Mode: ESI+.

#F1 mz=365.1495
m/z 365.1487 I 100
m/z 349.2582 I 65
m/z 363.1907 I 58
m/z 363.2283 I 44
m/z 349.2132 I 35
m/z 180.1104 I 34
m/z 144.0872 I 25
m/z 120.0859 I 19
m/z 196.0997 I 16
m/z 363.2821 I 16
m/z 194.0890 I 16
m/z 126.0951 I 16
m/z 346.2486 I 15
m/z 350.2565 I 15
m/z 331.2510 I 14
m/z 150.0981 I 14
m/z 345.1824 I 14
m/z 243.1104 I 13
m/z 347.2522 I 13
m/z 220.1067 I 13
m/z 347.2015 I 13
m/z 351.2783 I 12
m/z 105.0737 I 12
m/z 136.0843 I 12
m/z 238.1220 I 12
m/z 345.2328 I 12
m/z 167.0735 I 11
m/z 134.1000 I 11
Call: Ion formula probably C21H21N2O4+. Elutes at 4.1 min.

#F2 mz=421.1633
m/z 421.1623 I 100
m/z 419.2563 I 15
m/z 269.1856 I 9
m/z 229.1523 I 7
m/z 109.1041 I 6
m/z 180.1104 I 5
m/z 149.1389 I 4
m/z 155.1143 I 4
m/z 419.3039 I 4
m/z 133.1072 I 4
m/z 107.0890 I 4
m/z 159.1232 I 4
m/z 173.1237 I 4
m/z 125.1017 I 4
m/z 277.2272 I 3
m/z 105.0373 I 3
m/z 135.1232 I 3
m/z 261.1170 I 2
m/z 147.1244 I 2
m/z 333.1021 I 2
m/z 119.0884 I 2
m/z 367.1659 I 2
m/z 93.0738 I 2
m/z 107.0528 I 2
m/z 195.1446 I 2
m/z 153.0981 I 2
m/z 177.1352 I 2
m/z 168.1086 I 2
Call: Fragments with one fitting formula: 149.1389 C5H17N4O+, 147.1244 C5H15N4O+. Elutes at 4.5 min.

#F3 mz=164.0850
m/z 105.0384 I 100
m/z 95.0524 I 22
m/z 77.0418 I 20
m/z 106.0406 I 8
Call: Tentative formulas, best first: C5H14N3OS+ (55% of fragment height). Elutes at 4.4 min.

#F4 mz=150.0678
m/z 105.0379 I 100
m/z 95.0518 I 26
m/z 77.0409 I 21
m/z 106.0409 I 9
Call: Ion formula probably C7H8N3O+. This scan alone may not settle the call. Much of the strong signal is not assigned to this ion. Elutes at 3.7 min.

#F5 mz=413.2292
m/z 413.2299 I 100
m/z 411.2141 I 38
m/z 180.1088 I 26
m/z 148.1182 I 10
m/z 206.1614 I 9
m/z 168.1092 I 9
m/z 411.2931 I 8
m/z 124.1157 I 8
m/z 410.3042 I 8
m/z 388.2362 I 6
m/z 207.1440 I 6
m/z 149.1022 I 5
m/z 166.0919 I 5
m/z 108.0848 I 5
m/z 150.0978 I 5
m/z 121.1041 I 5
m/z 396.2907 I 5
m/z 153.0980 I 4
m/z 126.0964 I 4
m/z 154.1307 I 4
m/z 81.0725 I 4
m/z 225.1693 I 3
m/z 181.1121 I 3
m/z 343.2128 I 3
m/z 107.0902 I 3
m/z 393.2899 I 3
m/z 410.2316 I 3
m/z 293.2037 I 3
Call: Not annotated. Elutes at 4.4 min.

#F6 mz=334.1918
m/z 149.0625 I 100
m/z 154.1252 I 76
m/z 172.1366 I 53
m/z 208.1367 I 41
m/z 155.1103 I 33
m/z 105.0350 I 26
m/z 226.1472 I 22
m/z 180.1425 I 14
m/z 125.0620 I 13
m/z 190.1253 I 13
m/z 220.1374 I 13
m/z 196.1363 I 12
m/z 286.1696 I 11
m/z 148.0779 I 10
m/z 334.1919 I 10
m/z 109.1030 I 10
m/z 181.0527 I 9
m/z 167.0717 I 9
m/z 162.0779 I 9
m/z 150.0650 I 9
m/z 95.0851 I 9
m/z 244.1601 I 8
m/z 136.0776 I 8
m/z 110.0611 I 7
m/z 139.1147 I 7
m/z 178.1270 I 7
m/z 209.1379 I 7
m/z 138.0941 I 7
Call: Losses from the precursor: C6H10O5 to 172.1366. Fragments with one fitting formula: 109.1030 C8H13+. Elutes at 3.2 min.

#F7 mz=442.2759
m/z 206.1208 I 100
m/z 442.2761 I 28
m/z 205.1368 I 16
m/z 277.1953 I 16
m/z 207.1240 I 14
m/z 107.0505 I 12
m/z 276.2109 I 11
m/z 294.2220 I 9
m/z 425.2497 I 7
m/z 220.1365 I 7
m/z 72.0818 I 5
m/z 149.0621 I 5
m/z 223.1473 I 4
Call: Likely formula C25H35N3O4 ([M+H]+, ion C25H36N3O4+). Much of the strong signal is not assigned to this ion. Elutes at 3.1 min.

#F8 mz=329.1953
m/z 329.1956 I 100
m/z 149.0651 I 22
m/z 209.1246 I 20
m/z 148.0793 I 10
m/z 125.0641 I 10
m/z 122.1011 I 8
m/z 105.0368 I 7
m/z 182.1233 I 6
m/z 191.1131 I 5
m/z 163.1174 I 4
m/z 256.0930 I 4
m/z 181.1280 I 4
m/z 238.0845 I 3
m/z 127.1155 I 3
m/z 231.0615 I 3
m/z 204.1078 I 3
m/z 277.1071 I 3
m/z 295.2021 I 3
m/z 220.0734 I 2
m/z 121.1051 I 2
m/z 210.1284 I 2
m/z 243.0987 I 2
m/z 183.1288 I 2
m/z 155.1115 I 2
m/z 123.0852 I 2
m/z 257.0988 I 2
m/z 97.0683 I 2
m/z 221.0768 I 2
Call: Ion formula probably C17H29O6+. The call may need more than this one scan. Elutes at 4.3 min.

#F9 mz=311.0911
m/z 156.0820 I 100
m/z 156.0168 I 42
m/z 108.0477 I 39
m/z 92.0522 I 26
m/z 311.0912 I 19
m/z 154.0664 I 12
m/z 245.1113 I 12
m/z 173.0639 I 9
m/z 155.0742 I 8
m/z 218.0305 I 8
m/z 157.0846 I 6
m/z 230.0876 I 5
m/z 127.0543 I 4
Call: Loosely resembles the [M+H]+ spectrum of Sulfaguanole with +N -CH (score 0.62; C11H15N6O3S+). Elutes at 3.8 min.

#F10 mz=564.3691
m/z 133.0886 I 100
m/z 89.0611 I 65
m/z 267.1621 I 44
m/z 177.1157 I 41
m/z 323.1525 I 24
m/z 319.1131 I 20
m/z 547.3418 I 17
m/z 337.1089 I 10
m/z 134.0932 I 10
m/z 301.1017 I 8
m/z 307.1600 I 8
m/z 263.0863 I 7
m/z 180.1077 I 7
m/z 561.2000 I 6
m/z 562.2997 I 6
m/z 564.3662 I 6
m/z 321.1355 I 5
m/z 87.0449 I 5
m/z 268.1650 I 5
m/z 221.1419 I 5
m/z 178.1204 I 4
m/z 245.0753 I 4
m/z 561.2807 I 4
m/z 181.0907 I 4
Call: Losses from the precursor: NH3 to 547.3418. Fragments with one fitting formula: 89.0611 C4H9O2+. Often a marker: 89.0611 (polyethylene glycol unit); isomers are possible. Elutes at 3.3 min.

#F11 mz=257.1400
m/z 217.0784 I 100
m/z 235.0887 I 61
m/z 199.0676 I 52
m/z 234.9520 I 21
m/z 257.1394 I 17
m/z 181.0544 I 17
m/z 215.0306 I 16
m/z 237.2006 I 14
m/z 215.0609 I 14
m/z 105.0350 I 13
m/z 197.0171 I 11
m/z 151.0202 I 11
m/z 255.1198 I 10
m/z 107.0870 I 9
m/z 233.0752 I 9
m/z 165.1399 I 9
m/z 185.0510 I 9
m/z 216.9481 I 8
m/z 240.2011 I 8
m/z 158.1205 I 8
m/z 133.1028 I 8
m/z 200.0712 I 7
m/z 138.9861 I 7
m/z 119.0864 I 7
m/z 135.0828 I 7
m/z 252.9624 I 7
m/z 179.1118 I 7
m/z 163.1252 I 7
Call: Fragments with one fitting formula: 165.1399 C10H17N2+, 107.0870 C8H11+. Elutes at 3.0 min.

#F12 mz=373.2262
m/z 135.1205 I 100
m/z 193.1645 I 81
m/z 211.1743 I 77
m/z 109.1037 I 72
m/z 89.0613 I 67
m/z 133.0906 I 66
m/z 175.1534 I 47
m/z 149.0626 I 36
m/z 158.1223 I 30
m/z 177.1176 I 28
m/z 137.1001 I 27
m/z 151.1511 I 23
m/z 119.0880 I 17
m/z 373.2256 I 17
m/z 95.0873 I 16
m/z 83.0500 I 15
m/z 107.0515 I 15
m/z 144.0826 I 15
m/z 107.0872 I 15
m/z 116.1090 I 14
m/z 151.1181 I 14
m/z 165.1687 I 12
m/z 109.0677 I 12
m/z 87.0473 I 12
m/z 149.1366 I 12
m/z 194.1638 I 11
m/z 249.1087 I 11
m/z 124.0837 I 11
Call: Losses from the precursor: C6H10O5 to 211.1743, C6H12O6 to 193.1645. Fragments with one fitting formula: 116.1090 C6H14NO+, 107.0872 C8H11+, 95.0873 C7H11+, 89.0613 C4H9O2+. Often a marker: 89.0613 (polyethylene glycol unit); isomers are possible. Elutes at 3.6 min.

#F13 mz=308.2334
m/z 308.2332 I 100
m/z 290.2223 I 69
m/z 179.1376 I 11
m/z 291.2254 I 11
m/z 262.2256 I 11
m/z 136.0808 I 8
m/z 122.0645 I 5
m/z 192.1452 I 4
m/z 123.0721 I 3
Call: Losses from the precursor: H2O to 290.2223, CH2O2 to 262.2256. Tentative formulas, best first: C17H30N3O2+ (34% of fragment height). Top candidate: [M+H]+ of C17H29N3O2. Assuming C17H30N3O2+: main product ions: 290.2223 C17H28N3O+, 262.2256 C16H28N3+. Elutes at 4.2 min.

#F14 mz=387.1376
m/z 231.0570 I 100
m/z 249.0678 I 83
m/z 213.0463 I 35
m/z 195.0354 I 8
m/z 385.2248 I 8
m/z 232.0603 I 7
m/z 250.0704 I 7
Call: Reads as metal adduct ion. Elutes at 3.0 min.

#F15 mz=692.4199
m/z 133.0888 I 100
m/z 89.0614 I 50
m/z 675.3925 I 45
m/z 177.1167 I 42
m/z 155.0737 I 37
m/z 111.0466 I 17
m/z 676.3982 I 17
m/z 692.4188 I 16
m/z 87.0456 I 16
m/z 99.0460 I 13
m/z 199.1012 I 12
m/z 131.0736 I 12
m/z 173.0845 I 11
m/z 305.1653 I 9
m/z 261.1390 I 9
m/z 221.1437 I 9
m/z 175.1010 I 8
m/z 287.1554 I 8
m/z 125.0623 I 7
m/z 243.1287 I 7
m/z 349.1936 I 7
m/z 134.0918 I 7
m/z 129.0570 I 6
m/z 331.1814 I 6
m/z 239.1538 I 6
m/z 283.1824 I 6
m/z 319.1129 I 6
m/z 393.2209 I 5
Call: Losses from the precursor: NH3 to 675.3925. Fragments with one fitting formula: 99.0460 C5H7O2+, 89.0614 C4H9O2+, 87.0456 C4H7O2+. Often a marker: 89.0614 (polyethylene glycol unit); isomers are possible. Elutes at 3.4 min.

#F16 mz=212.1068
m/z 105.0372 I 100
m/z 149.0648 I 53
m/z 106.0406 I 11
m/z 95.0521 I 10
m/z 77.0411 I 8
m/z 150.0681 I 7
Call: Tentative formulas, best first: C6H18N3O3S+ (89% of fragment height). Top candidate: [M+H]+ of C6H17N3O3S. Assuming C6H18N3O3S+: peaks explained: 105.0372 C4H9OS+, 77.0411 C3H9S+. Elutes at 3.7 min.

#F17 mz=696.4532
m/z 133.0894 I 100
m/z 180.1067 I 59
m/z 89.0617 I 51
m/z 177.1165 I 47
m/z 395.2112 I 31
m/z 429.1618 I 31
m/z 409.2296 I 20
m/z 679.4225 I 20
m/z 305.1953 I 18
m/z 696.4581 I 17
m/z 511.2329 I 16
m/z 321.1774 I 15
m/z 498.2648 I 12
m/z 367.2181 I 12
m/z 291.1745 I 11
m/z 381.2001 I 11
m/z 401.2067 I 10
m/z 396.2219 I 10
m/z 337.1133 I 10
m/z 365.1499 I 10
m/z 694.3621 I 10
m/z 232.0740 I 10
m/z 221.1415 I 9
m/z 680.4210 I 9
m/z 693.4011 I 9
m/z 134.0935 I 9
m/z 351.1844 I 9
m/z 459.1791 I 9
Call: Losses from the precursor: NH3 to 679.4225. Fragments with one fitting formula: 89.0617 C4H9O2+. Often a marker: 89.0617 (polyethylene glycol unit); isomers are possible. Elutes at 3.5 min.

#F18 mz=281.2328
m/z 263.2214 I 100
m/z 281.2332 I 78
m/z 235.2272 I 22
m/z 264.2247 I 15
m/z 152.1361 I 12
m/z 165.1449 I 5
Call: Losses from the precursor: H2O to 263.2214, CH2O2 to 235.2272. Tentative formulas, best first: C15H29N4O+ (34% of fragment height). Elutes at 4.1 min.

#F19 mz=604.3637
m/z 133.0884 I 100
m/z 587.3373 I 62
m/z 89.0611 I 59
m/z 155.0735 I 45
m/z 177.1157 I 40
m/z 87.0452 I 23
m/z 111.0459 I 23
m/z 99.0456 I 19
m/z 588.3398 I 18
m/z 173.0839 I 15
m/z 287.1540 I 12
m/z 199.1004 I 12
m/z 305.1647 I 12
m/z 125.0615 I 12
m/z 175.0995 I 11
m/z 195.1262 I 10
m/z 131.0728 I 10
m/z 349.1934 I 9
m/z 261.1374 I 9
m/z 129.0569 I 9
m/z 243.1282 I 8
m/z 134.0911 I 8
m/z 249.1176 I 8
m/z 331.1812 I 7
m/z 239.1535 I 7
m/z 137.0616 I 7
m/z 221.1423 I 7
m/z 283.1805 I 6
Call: Losses from the precursor: NH3 to 587.3373. Fragments with one fitting formula: 125.0615 C7H9O2+, 111.0459 C6H7O2+, 89.0611 C4H9O2+, 87.0452 C4H7O2+. Often a marker: 89.0611 (polyethylene glycol unit); isomers are possible. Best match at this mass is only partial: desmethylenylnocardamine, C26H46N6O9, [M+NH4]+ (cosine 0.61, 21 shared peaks). Elutes at 3.3 min.

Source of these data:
Organism or sample type: Homo sapiens
Instrument: impact
Study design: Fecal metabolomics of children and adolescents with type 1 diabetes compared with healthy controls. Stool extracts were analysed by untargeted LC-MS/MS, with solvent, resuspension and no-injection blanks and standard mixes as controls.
Extract: methanol-water (1:1)
Method: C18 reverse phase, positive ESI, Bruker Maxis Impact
Clinical group: type 1 diabetes
Material: feces
Dataset: SEED Grants - - Fecal
Tags: GNPS, SEED Grants, Metabolomics, Fecal
